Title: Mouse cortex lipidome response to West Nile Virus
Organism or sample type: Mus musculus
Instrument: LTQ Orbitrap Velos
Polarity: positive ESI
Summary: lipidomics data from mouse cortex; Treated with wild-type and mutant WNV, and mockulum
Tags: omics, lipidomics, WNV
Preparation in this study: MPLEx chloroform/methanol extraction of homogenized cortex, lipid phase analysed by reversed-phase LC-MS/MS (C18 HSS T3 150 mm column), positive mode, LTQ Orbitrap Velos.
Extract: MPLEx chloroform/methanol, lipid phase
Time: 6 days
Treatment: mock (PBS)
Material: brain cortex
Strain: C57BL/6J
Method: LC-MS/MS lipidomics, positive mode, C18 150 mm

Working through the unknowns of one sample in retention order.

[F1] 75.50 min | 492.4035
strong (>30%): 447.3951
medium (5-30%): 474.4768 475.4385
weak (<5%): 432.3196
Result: Tentative composition C30H54NO4+. A better scan would help confirm this. Much of the strong signal is not assigned to this ion.

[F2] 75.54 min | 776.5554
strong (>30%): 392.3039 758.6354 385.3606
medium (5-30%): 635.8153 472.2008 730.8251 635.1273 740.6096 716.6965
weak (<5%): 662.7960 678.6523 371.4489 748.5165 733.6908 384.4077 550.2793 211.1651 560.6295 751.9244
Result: Likely the lipid PE 40:5 (C45H80NO8P, [M+H-H2O]+). Confidence 0.72.

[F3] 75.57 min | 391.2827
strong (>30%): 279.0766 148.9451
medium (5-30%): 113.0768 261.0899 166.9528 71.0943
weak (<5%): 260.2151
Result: Tentative composition C24H39O4+. A better scan would help confirm this. Much of the strong signal is not assigned to this ion.
